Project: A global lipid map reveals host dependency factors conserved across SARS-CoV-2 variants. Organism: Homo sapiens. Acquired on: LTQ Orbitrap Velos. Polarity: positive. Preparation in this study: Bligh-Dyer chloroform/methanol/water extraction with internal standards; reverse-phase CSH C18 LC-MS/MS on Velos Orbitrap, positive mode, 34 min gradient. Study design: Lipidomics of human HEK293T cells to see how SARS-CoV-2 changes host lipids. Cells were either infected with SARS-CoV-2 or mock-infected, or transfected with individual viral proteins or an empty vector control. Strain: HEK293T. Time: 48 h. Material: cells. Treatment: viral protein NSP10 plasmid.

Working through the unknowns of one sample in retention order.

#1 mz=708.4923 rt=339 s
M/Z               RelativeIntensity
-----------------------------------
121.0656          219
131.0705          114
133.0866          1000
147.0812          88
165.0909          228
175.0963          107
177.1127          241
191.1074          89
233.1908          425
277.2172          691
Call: Ion C36H70NO12+, likely [M+NH4]+ of C36H66O12; structure open.
Candidates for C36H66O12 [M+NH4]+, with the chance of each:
- Octoxynol-11, CC(C)(C)CC(C)(C)c1ccc(OCCOCCOCCOCCOCCOCCOCCOCCOCCOCCOCCO)cc1 44%
- CCCCCCCCc1ccc(OCCOCCOCCOCCOCCOCCOCCOCCOCCOCCOCCO)cc1 20%
- none of these 36%
Annotated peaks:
- 121.0656 C8H9O+
- 131.0705 C6H11O3+
- 133.0866 C6H13O3+
- 147.0812 C10H11O+
- 165.0909 C10H13O2+
- 175.0963 C8H15O4+
- 177.1127 C8H17O4+
- 191.1074 C12H15O2+
- 233.1908 C16H25O+
- 277.2172 C18H29O2+

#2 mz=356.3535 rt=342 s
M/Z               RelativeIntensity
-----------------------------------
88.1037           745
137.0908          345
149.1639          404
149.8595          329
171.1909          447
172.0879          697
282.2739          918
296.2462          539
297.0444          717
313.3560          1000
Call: Tentative composition C22H46NO2+. Much of the strong signal is not assigned to this ion.

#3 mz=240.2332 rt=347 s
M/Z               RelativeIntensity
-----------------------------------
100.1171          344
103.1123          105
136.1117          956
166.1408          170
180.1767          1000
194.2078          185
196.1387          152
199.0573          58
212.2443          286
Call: Tentative composition C15H30NO+. This scan alone may not settle the call. Much of the strong signal is not assigned to this ion.

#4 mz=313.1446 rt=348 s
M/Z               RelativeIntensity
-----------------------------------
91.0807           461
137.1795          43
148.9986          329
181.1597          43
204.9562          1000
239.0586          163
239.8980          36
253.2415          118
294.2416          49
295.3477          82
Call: Ion formula C19H21O4+; adduct and structure open. This scan alone may not settle the call. Much of the strong signal is not assigned to this ion.

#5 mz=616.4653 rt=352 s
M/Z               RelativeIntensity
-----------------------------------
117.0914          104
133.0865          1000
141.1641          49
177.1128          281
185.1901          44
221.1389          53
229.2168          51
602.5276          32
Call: [M+NH4]+ of C30H62O11; a weak lead is CCCCCCCCCCOCCOCCOCCOCCOCCOCCOCCOCCOCCOCCO or something close to it.
Candidates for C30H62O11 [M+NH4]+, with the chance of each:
- CCCCCCCCCCOCCOCCOCCOCCOCCOCCOCCOCCOCCOCCO 58%
- none of these 42%
Annotated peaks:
- 117.0914 C6H13O2+
- 133.0865 C6H13O3+
- 141.1641 C10H21+
- 177.1128 C8H17O4+
- 185.1901 C12H25O+
- 221.1389 C10H21O5+
- 229.2168 C14H29O2+

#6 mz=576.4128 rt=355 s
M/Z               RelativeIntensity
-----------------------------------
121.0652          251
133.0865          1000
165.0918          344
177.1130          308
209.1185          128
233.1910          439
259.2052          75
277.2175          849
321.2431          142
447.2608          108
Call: Tentatively Anapoe-X-114, CC(C)(C)CC(C)(C)c1ccc(OCCOCCOCCOCCOCCOCCOCCOCCO)cc1 (C30H54O9, [M+NH4]+).
Candidates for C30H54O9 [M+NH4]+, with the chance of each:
- Anapoe-X-114, CC(C)(C)CC(C)(C)c1ccc(OCCOCCOCCOCCOCCOCCOCCOCCO)cc1 61%
- none of these 39%
Annotated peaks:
- 121.0652 C8H9O+
- 133.0865 C6H13O3+
- 165.0918 C10H13O2+
- 177.1130 C8H17O4+
- 209.1185 C12H17O3+
- 233.1910 C16H25O+
- 277.2175 C18H29O2+
- 447.2608 C22H39O9+ (C8H19N lost)

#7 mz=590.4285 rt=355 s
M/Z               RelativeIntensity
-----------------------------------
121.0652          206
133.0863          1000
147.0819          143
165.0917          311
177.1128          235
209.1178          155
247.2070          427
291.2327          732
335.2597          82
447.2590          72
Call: [M+NH4]+ of C31H56O9; a weak lead is CCCCCCCCCc1ccc(OCCOCCOCCOCCOCCOCCOCCOCCO)cc1 or something close to it.
Candidates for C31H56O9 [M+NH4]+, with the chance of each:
- CCCCCCCCCc1ccc(OCCOCCOCCOCCOCCOCCOCCOCCO)cc1 29%
- CCC(C)CCC(CC)c1ccc(OCCOCCOCCOCCOCCOCCOCCOCCO)cc1 4%
- CCCCCCC(C)(C)c1ccc(OCCOCCOCCOCCOCCOCCOCCOCCO)cc1 4%
- CCCCC(CCCC)c1ccc(OCCOCCOCCOCCOCCOCCOCCOCCO)cc1 3%
- none of these 60%
Annotated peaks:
- 121.0652 C8H9O+
- 147.0819 C10H11O+
- 165.0917 C10H13O2+
- 209.1178 C12H17O3+
- 247.2070 C17H27O+
- 291.2327 C19H31O2+
- 447.2590 C22H39O9+ (C9H21N lost)

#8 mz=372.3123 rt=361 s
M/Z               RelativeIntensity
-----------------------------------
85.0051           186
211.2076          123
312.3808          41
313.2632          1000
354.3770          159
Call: Tentative composition C21H42NO4+.

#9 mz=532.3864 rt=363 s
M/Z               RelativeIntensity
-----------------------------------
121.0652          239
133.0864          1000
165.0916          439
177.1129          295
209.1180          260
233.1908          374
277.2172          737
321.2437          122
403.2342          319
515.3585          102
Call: Likely CC(C)(C)CC(C)(C)c1ccc(OCCOCCOCCOCCOCCOCCOCCO)cc1 (C28H50O8, [M+NH4]+). Class: Benzene and substituted derivatives.
Candidates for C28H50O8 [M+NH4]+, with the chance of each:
- CC(C)(C)CC(C)(C)c1ccc(OCCOCCOCCOCCOCCOCCOCCO)cc1 74%
- none of these 26%
Annotated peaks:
- 121.0652 C8H9O+
- 165.0916 C10H13O2+
- 209.1180 C12H17O3+
- 233.1908 C16H25O+ from *CCOc1ccc(C(C)(C)CC(C)(C)C)cc1
- 277.2172 C18H29O2+ from *CCOCCOc1ccc(C(C)(C)CC(C)(C)C)cc1
- 403.2342 C20H35O8+ from *c1ccc(OCCOCCOCCOCCOCCOCCOCCO)cc1
- 515.3585 C28H51O8+ (NH3 lost)

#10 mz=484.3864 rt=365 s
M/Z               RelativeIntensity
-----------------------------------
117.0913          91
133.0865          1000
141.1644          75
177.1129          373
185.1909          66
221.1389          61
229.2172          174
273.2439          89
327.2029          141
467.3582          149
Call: [M+NH4]+ of C24H50O8; a weak lead is CCCCCCCCCCOCCOCCOCCOCCOCCOCCOCCO or something close to it. Class: Organooxygen compounds.
Candidates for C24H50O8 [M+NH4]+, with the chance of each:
- CCCCCCCCCCOCCOCCOCCOCCOCCOCCOCCO 56%
- CC(C)CCCCCCCOCCOCCOCCOCCOCCOCCOCCO 4%
- none of these 40%
Annotated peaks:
- 117.0913 C6H13O2+
- 133.0865 C6H13O3+
- 141.1644 C10H21+
- 177.1129 C8H17O4+
- 185.1909 C12H25O+
- 221.1389 C10H21O5+
- 229.2172 C14H29O2+
- 327.2029 C14H31O8+ (C10H23N lost)
- 467.3582 C24H51O8+ (NH3 lost)

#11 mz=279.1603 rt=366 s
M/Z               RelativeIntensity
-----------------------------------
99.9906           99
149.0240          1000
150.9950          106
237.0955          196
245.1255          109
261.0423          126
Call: Ion C16H23O4+, likely [M+H]+ of C16H22O4; structure open. Class: Benzene and substituted derivatives.
Candidates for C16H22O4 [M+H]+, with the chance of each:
- Diisobutyl phthalate, CC(C)COC(=O)c1ccccc1C(=O)OCC(C)C 21%
- Octyl hydrogen phthalate, CCCCCCCCOC(=O)c1ccccc1C(=O)O 6%
- Dibutyl phthalate, CCCCOC(=O)c1ccccc1C(=O)OCCCC 5%
- none of these 68%
Annotated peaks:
- 149.0240 C8H5O3+ (C8H18O lost)

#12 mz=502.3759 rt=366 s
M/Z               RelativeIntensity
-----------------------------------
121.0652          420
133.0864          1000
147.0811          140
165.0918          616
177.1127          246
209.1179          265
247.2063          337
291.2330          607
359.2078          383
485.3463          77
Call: [M+NH4]+ of C27H48O7; a weak lead is CCCCCCCCCc1ccc(OCCOCCOCCOCCOCCOCCO)cc1 or something close to it. Class: Benzene and substituted derivatives.
Candidates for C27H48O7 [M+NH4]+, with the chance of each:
- CCCCCCCCCc1ccc(OCCOCCOCCOCCOCCOCCO)cc1 37%
- CCCCCCC(C)(C)c1ccc(OCCOCCOCCOCCOCCOCCO)cc1 29%
- CCC(C)CCC(CC)c1ccc(OCCOCCOCCOCCOCCOCCO)cc1 4%
- none of these 30%
Annotated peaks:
- 121.0652 C8H9O+
- 147.0811 C10H11O+
- 165.0918 C10H13O2+
- 209.1179 C12H17O3+
- 247.2063 C17H27O+
- 359.2078 C18H31O7+ (C9H21N lost)

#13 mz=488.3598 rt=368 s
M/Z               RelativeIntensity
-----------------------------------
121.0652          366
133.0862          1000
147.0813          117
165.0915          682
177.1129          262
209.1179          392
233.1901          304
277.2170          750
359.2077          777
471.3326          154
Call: Likely CC(C)(C)CC(C)(C)c1ccc(OCCOCCOCCOCCOCCOCCO)cc1 (C26H46O7, [M+NH4]+). Class: Benzene and substituted derivatives.
Candidates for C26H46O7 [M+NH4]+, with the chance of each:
- CC(C)(C)CC(C)(C)c1ccc(OCCOCCOCCOCCOCCOCCO)cc1 73%
- none of these 27%
Annotated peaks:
- 121.0652 C8H9O+
- 147.0813 C10H11O+
- 165.0915 C10H13O2+
- 209.1179 C12H17O3+
- 233.1901 C16H25O+ from *CCOc1ccc(C(C)(C)CC(C)(C)C)cc1
- 359.2077 C18H31O7+ from *c1ccc(OCCOCCOCCOCCOCCOCCO)cc1
- 471.3326 C26H47O7+ (NH3 lost)

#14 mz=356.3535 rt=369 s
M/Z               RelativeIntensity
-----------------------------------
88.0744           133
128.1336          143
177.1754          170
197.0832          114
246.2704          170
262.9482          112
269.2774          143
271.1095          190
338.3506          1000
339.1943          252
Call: Tentative composition C22H46NO2+. Much of the strong signal is not assigned to this ion.

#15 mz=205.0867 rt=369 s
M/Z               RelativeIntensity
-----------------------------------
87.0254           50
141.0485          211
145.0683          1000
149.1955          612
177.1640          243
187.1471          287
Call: Tentative composition C12H13O3+. This scan alone may not settle the call. Much of the strong signal is not assigned to this ion.

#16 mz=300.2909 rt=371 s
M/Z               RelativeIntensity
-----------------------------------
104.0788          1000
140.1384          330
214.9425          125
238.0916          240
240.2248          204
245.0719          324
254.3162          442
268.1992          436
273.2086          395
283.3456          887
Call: Ion formula C18H38NO2+; adduct and structure open. Much of the strong signal is not assigned to this ion.

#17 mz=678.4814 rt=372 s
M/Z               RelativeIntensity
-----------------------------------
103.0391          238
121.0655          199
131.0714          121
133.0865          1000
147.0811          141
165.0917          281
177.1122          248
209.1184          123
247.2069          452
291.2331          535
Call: [M+NH4]+ of C35H64O11; a weak lead is CCCCCCCCCc1ccc(OCCOCCOCCOCCOCCOCCOCCOCCOCCOCCO)cc1 or something close to it. Class: Phenol ethers.
Candidates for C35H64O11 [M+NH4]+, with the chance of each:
- CCCCCCCCCc1ccc(OCCOCCOCCOCCOCCOCCOCCOCCOCCOCCO)cc1 34%
- CC(C)CC(C)CC(C)c1ccc(OCCOCCOCCOCCOCCOCCOCCOCCOCCOCCO)cc1 6%
- CCC(C)CCC(CC)c1ccc(OCCOCCOCCOCCOCCOCCOCCOCCOCCOCCO)cc1 6%
- CCCCCCC(C)(C)c1ccc(OCCOCCOCCOCCOCCOCCOCCOCCOCCOCCO)cc1 4%
- CC(C)CCCCCCc1ccc(OCCOCCOCCOCCOCCOCCOCCOCCOCCOCCO)cc1 3%
- none of these 47%
Annotated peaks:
- 103.0391 C4H7O3+
- 121.0655 C8H9O+
- 131.0714 C6H11O3+
- 133.0865 C6H13O3+
- 147.0811 C10H11O+
- 165.0917 C10H13O2+
- 177.1122 C8H17O4+
- 209.1184 C12H17O3+
- 247.2069 C17H27O+
- 291.2331 C19H31O2+

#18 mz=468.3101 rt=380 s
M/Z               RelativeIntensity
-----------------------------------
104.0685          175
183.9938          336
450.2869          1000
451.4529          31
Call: Ion formula C22H47NO7P+; adduct and structure open. This scan alone may not settle the call. Much of the strong signal is not assigned to this ion.

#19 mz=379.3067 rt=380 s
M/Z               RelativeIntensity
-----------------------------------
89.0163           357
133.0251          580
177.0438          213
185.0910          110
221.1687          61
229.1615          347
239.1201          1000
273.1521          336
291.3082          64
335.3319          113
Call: Ion formula C20H43O6+; adduct and structure open. This scan alone may not settle the call. Much of the strong signal is not assigned to this ion.

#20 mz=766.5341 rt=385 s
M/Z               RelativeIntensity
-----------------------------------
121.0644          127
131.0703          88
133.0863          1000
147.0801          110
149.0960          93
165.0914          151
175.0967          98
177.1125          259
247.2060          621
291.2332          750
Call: [M+NH4]+ of C39H72O13; a weak lead is CCCCCCCCCc1ccc(OCCOCCOCCOCCOCCOCCOCCOCCOCCOCCOCCOCCO)cc1 or something close to it. Class: Phenol ethers.
Candidates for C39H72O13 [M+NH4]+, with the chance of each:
- CCCCCCCCCc1ccc(OCCOCCOCCOCCOCCOCCOCCOCCOCCOCCOCCOCCO)cc1 36%
- CCC(C)CCC(CC)c1ccc(OCCOCCOCCOCCOCCOCCOCCOCCOCCOCCOCCOCCO)cc1 4%
- CCCCCCC(C)(C)c1ccc(OCCOCCOCCOCCOCCOCCOCCOCCOCCOCCOCCOCCO)cc1 3%
- none of these 57%
Annotated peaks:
- 121.0644 C8H9O+
- 131.0703 C6H11O3+
- 133.0863 C6H13O3+
- 147.0801 C10H11O+
- 149.0960 C10H13O+
- 165.0914 C10H13O2+
- 175.0967 C8H15O4+
- 177.1125 C8H17O4+
- 247.2060 C17H27O+
- 291.2332 C19H31O2+

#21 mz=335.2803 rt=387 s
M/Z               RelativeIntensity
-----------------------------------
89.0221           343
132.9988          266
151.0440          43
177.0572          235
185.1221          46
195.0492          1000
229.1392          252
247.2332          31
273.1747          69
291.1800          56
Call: Ion formula C18H39O5+; adduct and structure open. This scan alone may not settle the call. Much of the strong signal is not assigned to this ion.

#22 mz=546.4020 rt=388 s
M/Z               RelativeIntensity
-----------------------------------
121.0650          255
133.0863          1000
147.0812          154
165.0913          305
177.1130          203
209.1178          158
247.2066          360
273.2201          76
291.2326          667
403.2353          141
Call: [M+NH4]+ of C29H52O8; a weak lead is CCCCCCCCCc1ccc(OCCOCCOCCOCCOCCOCCOCCO)cc1 or something close to it.
Candidates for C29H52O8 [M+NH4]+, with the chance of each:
- CCCCCCCCCc1ccc(OCCOCCOCCOCCOCCOCCOCCO)cc1 21%
- CCCCCCC(C)(C)c1ccc(OCCOCCOCCOCCOCCOCCOCCO)cc1 17%
- none of these 62%
Annotated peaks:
- 121.0650 C8H9O+
- 147.0812 C10H11O+
- 165.0913 C10H13O2+
- 209.1178 C12H17O3+
- 247.2066 C17H27O+
- 291.2326 C19H31O2+
- 403.2353 C20H35O8+ (C9H21N lost)

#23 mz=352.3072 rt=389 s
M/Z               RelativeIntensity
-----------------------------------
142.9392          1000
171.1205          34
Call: Tentative composition C18H42NO5+. This ion alone may not settle the call. Much of the strong signal is not assigned to this ion.

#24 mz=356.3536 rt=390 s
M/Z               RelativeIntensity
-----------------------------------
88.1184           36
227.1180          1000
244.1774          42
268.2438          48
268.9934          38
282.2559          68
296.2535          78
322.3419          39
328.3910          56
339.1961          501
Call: Tentative composition C22H46NO2+. Much of the strong signal is not assigned to this ion.

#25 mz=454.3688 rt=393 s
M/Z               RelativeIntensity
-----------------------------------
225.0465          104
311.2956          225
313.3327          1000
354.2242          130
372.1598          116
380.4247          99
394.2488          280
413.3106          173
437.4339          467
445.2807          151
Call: Tentative composition C30H48NO2+. This scan alone may not settle the call. Much of the strong signal is not assigned to this ion.

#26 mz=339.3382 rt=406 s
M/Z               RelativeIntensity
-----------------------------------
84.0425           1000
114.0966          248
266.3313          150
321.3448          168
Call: Ion formula C21H43N2O+; adduct and structure open. This scan alone may not settle the call. Much of the strong signal is not assigned to this ion.

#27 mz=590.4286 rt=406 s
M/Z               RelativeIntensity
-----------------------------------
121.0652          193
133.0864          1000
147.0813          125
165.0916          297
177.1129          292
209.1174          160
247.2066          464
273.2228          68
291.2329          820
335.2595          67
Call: [M+NH4]+ of C31H56O9; a weak lead is CCCCCCCCCc1ccc(OCCOCCOCCOCCOCCOCCOCCOCCO)cc1 or something close to it.
Candidates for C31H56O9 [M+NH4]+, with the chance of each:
- CCCCCCCCCc1ccc(OCCOCCOCCOCCOCCOCCOCCOCCO)cc1 30%
- CCC(C)CCC(CC)c1ccc(OCCOCCOCCOCCOCCOCCOCCOCCO)cc1 4%
- CCCCCCC(C)(C)c1ccc(OCCOCCOCCOCCOCCOCCOCCOCCO)cc1 4%
- CCCCC(CCCC)c1ccc(OCCOCCOCCOCCOCCOCCOCCOCCO)cc1 3%
- none of these 59%
Annotated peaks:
- 121.0652 C8H9O+
- 147.0813 C10H11O+
- 165.0916 C10H13O2+
- 209.1174 C12H17O3+
- 247.2066 C17H27O+
- 273.2228 C19H29O+
- 291.2329 C19H31O2+

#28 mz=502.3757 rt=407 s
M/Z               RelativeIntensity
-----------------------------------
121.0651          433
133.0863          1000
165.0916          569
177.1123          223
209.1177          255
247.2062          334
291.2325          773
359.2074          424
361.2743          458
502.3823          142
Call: [M+NH4]+ of C27H48O7; a weak lead is CCCCCCCCCc1ccc(OCCOCCOCCOCCOCCOCCO)cc1 or something close to it.
Candidates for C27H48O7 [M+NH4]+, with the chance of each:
- CCCCCCCCCc1ccc(OCCOCCOCCOCCOCCOCCO)cc1 21%
- CCCCCCC(C)(C)c1ccc(OCCOCCOCCOCCOCCOCCO)cc1 9%
- none of these 70%
Annotated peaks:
- 121.0651 C8H9O+
- 165.0916 C10H13O2+
- 209.1177 C12H17O3+
- 247.2062 C17H27O+
- 359.2074 C18H31O7+ (C9H21N lost)

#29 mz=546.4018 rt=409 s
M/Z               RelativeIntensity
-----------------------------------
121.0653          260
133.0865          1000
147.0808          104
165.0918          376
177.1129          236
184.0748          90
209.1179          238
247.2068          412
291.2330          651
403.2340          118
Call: [M+NH4]+ of C29H52O8; a weak lead is CCCCCCCCCc1ccc(OCCOCCOCCOCCOCCOCCOCCO)cc1 or something close to it.
Candidates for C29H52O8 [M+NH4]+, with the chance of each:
- CCCCCCCCCc1ccc(OCCOCCOCCOCCOCCOCCOCCO)cc1 21%
- CCCCCCC(C)(C)c1ccc(OCCOCCOCCOCCOCCOCCOCCO)cc1 17%
- none of these 62%
Annotated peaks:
- 121.0653 C8H9O+
- 147.0808 C10H11O+
- 165.0918 C10H13O2+
- 209.1179 C12H17O3+
- 247.2068 C17H27O+
- 291.2330 C19H31O2+
- 403.2340 C20H35O8+ (C9H21N lost)

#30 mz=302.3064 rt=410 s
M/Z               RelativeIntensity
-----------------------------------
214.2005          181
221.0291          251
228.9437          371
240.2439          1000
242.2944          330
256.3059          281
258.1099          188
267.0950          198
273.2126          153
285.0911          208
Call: Ion formula C18H40NO2+; adduct and structure open. Much of the strong signal is not assigned to this ion.

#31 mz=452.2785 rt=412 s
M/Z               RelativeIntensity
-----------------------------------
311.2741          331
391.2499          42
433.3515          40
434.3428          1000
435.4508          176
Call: Ion formula C21H43NO7P+; adduct and structure open. This scan alone may not settle the call. Much of the strong signal is not assigned to this ion.

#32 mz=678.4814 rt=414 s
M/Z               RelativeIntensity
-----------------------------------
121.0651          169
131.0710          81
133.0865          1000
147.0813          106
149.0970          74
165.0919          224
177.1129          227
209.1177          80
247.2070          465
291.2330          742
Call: [M+NH4]+ of C35H64O11; a weak lead is CCCCCCCCCc1ccc(OCCOCCOCCOCCOCCOCCOCCOCCOCCOCCO)cc1 or something close to it. Class: Phenol ethers.
Candidates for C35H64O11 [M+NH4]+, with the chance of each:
- CCCCCCCCCc1ccc(OCCOCCOCCOCCOCCOCCOCCOCCOCCOCCO)cc1 34%
- CC(C)CC(C)CC(C)c1ccc(OCCOCCOCCOCCOCCOCCOCCOCCOCCOCCO)cc1 6%
- CCC(C)CCC(CC)c1ccc(OCCOCCOCCOCCOCCOCCOCCOCCOCCOCCO)cc1 6%
- CCCCCCC(C)(C)c1ccc(OCCOCCOCCOCCOCCOCCOCCOCCOCCOCCO)cc1 4%
- CC(C)CCCCCCc1ccc(OCCOCCOCCOCCOCCOCCOCCOCCOCCOCCO)cc1 3%
- none of these 47%
Annotated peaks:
- 121.0651 C8H9O+
- 131.0710 C6H11O3+
- 133.0865 C6H13O3+
- 147.0813 C10H11O+
- 149.0970 C10H13O+
- 165.0919 C10H13O2+
- 177.1129 C8H17O4+
- 209.1177 C12H17O3+
- 247.2070 C17H27O+
- 291.2330 C19H31O2+

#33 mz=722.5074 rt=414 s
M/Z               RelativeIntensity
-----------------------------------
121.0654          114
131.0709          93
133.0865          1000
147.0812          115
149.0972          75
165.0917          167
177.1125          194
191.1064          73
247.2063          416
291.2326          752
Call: [M+NH4]+ of C37H68O12; a weak lead is CCCCCCCCCc1ccc(OCCOCCOCCOCCOCCOCCOCCOCCOCCOCCOCCO)cc1 or something close to it. Class: Phenol ethers.
Candidates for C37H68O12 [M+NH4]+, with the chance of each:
- CCCCCCCCCc1ccc(OCCOCCOCCOCCOCCOCCOCCOCCOCCOCCOCCO)cc1 39%
- CCCCCCC(C)(C)c1ccc(OCCOCCOCCOCCOCCOCCOCCOCCOCCOCCOCCO)cc1 5%
- CCC(C)CCC(CC)c1ccc(OCCOCCOCCOCCOCCOCCOCCOCCOCCOCCOCCO)cc1 5%
- CCCCCC(C)(CC)c1ccc(OCCOCCOCCOCCOCCOCCOCCOCCOCCOCCOCCO)cc1 4%
- none of these 47%
Annotated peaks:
- 121.0654 C8H9O+
- 131.0709 C6H11O3+
- 133.0865 C6H13O3+
- 147.0812 C10H11O+
- 149.0972 C10H13O+
- 165.0917 C10H13O2+
- 177.1125 C8H17O4+
- 191.1064 C12H15O2+
- 247.2063 C17H27O+
- 291.2326 C19H31O2+

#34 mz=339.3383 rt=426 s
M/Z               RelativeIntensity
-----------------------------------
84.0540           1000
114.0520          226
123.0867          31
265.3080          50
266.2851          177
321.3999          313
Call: Tentative composition C21H43N2O+. This scan alone may not settle the call. Much of the strong signal is not assigned to this ion.
